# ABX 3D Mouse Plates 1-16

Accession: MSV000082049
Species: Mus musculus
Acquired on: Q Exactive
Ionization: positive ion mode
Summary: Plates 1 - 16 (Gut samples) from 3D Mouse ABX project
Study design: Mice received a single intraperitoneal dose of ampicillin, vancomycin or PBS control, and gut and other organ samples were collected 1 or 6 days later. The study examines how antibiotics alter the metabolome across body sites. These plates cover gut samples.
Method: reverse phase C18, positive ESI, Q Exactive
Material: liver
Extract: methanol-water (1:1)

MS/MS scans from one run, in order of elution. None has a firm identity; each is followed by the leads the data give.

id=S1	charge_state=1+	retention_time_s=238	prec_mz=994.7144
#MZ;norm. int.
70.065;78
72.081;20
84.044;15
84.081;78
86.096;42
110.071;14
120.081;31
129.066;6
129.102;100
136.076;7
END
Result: Small ions: 129.102 C6H13N2O+, 84.081 C5H10N+, 70.065 C4H8N+. Commonly read as 84.081 (lysine or pipecolate immonium), 70.065 (proline immonium), though other structures fit.

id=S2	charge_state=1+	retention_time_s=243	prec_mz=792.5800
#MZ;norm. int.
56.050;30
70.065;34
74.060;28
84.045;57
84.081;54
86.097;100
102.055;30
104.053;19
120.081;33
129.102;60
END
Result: Small ions: 129.102 C6H13N2O+, 86.097 C5H12N+, 84.045 C4H6NO+. Commonly read as 86.097 (leucine or isoleucine immonium), 84.045 (glutamate or glutamine fragment), though other structures fit.

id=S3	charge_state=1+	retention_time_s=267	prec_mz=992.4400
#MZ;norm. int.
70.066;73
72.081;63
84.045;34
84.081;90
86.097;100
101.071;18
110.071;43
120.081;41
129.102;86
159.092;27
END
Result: Small ions: 129.102 C6H13N2O+, 86.097 C5H12N+, 84.081 C5H10N+. Commonly read as 86.097 (leucine or isoleucine immonium), 84.081 (lysine or pipecolate immonium), though other structures fit.

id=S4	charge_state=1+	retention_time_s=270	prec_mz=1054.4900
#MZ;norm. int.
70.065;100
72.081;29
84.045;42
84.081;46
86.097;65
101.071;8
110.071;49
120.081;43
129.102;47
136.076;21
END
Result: Small ions: 110.071 C5H8N3+, 86.097 C5H12N+, 70.065 C4H8N+. Commonly read as 110.071 (histidine immonium), 86.097 (leucine or isoleucine immonium), 70.065 (proline immonium), though other structures fit.

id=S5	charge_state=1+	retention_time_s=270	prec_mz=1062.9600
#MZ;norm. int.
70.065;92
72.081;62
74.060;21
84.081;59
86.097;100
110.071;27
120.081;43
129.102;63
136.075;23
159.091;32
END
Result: Small ions: 129.102 C6H13N2O+, 86.097 C5H12N+, 70.065 C4H8N+. Commonly read as 86.097 (leucine or isoleucine immonium), 70.065 (proline immonium), though other structures fit.

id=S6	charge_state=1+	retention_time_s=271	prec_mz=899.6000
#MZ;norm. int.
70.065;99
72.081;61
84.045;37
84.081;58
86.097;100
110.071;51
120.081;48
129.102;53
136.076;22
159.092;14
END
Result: Small ions: 86.097 C5H12N+, 72.081 C4H10N+, 70.065 C4H8N+. Commonly read as 86.097 (leucine or isoleucine immonium), 70.065 (proline immonium), though other structures fit.

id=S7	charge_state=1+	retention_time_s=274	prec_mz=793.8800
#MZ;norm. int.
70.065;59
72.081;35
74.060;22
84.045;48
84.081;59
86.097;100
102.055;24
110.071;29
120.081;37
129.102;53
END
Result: Small ions: 86.097 C5H12N+, 84.081 C5H10N+, 70.065 C4H8N+. Commonly read as 86.097 (leucine or isoleucine immonium), 84.081 (lysine or pipecolate immonium), 70.065 (proline immonium), though other structures fit.

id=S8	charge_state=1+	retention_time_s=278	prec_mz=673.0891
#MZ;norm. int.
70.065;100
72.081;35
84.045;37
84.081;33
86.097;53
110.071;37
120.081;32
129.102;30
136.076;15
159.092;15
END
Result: Small ions: 86.097 C5H12N+, 84.045 C4H6NO+, 70.065 C4H8N+. Commonly read as 86.097 (leucine or isoleucine immonium), 84.045 (glutamate or glutamine fragment), 70.065 (proline immonium), though other structures fit. Ranked ion formulas (unconfirmed): C19H27N6O17P2+ (100% of fragment height).

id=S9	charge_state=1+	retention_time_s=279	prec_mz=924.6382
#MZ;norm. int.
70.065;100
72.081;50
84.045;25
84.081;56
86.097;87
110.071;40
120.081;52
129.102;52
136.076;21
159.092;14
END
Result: Small ions: 86.097 C5H12N+, 84.081 C5H10N+, 70.065 C4H8N+. Commonly read as 86.097 (leucine or isoleucine immonium), 84.081 (lysine or pipecolate immonium), 70.065 (proline immonium), though other structures fit.

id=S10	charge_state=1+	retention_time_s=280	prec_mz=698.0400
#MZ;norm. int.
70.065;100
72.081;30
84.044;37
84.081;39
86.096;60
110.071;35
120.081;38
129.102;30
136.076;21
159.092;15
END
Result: Small ions: 86.096 C5H12N+, 84.081 C5H10N+, 70.065 C4H8N+. Commonly read as 86.096 (leucine or isoleucine immonium), 84.081 (lysine or pipecolate immonium), 70.065 (proline immonium), though other structures fit.

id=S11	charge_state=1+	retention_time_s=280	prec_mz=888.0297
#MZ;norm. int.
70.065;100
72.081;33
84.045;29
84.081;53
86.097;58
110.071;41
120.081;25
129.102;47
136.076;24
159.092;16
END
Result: Small ions: 86.097 C5H12N+, 84.081 C5H10N+, 70.065 C4H8N+. Commonly read as 86.097 (leucine or isoleucine immonium), 84.081 (lysine or pipecolate immonium), 70.065 (proline immonium), though other structures fit.

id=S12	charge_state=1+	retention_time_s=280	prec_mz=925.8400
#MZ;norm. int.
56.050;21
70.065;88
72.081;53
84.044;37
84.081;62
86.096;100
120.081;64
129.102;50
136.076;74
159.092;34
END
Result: Small ions: 136.076 C8H10NO+, 86.096 C5H12N+, 70.065 C4H8N+. Commonly read as 136.076 (tyrosine immonium), 86.096 (leucine or isoleucine immonium), 70.065 (proline immonium), though other structures fit.

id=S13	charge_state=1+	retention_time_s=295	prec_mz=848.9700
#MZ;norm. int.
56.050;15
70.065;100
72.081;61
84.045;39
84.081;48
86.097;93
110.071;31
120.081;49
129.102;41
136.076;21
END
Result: Small ions: 86.097 C5H12N+, 72.081 C4H10N+, 70.065 C4H8N+. Commonly read as 86.097 (leucine or isoleucine immonium), 70.065 (proline immonium), though other structures fit.

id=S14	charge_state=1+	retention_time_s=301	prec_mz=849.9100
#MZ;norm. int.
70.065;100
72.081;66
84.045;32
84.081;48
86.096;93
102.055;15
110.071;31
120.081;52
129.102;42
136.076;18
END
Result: Small ions: 86.096 C5H12N+, 72.081 C4H10N+, 70.065 C4H8N+. Commonly read as 86.096 (leucine or isoleucine immonium), 70.065 (proline immonium), though other structures fit.

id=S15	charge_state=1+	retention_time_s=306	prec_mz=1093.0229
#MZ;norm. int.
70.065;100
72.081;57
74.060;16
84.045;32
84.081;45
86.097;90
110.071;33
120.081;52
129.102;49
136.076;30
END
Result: Small ions: 86.097 C5H12N+, 72.081 C4H10N+, 70.065 C4H8N+. Commonly read as 86.097 (leucine or isoleucine immonium), 70.065 (proline immonium), though other structures fit.

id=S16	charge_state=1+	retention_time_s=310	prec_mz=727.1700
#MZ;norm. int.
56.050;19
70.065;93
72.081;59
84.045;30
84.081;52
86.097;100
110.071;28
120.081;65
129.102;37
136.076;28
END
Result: Small ions: 120.081 C8H10N+, 86.097 C5H12N+, 70.065 C4H8N+. Commonly read as 120.081 (phenylalanine immonium), 86.097 (leucine or isoleucine immonium), 70.065 (proline immonium), though other structures fit.

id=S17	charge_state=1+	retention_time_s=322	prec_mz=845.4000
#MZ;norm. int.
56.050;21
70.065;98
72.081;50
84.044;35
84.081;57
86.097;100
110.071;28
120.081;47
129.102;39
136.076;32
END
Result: Small ions: 86.097 C5H12N+, 84.081 C5H10N+, 70.065 C4H8N+. Commonly read as 86.097 (leucine or isoleucine immonium), 84.081 (lysine or pipecolate immonium), 70.065 (proline immonium), though other structures fit.

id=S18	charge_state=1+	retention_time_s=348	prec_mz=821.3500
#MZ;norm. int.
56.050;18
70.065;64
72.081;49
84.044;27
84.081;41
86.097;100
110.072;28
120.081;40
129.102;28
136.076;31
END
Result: Small ions: 86.097 C5H12N+, 72.081 C4H10N+, 70.065 C4H8N+. Commonly read as 86.097 (leucine or isoleucine immonium), 70.065 (proline immonium), though other structures fit.

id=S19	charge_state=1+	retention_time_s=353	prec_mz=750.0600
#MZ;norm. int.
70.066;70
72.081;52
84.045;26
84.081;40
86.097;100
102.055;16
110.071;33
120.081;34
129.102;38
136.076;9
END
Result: Small ions: 86.097 C5H12N+, 72.081 C4H10N+, 70.066 C4H8N+. Commonly read as 86.097 (leucine or isoleucine immonium), 70.066 (proline immonium), though other structures fit.

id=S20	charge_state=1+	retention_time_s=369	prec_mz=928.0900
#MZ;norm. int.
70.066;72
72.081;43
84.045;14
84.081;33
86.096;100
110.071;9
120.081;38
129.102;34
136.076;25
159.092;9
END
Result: Small ions: 86.096 C5H12N+, 72.081 C4H10N+, 70.066 C4H8N+. Commonly read as 86.096 (leucine or isoleucine immonium), 70.066 (proline immonium), though other structures fit.

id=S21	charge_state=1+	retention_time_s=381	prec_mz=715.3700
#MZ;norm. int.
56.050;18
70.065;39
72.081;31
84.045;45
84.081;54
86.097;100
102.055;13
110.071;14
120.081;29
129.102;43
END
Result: Small ions: 86.097 C5H12N+, 84.081 C5H10N+, 84.045 C4H6NO+. Commonly read as 86.097 (leucine or isoleucine immonium), 84.081 (lysine or pipecolate immonium), 84.045 (glutamate or glutamine fragment), though other structures fit. Ranked ion formulas (unconfirmed): C41H55N4O3S2+ (90% of fragment height).

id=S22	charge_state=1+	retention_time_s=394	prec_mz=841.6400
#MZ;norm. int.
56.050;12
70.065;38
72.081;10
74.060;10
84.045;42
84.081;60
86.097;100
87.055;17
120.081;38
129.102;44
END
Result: Small ions: 129.102 C6H13N2O+, 86.097 C5H12N+, 84.081 C5H10N+. Commonly read as 86.097 (leucine or isoleucine immonium), 84.081 (lysine or pipecolate immonium), though other structures fit.

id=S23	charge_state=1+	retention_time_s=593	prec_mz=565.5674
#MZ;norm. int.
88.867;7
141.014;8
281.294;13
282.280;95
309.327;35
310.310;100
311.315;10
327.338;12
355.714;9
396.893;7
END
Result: Likely N-[2-(hexadecanoylamino)ethyl]octadecanamide, CCCCCCCCCCCCCCCCCC(=O)NCCNC(=O)CCCCCCCCCCCCCCC or a close isomer (C36H72N2O2, [M+H]+). Confidence 0.72.
Chance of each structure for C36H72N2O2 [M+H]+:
N-[2-(hexadecanoylamino)ethyl]octadecanamide, CCCCCCCCCCCCCCCCCC(=O)NCCNC(=O)CCCCCCCCCCCCCCC 0.72
not listed 0.28

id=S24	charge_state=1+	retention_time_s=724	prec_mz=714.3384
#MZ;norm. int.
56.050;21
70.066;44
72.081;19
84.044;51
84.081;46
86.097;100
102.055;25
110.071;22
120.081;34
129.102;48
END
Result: Small ions: 129.102 C6H13N2O+, 86.097 C5H12N+, 84.044 C4H6NO+. Commonly read as 86.097 (leucine or isoleucine immonium), 84.044 (glutamate or glutamine fragment), though other structures fit. Ranked ion formulas (unconfirmed): C40H48N3O9+ (92% of fragment height).
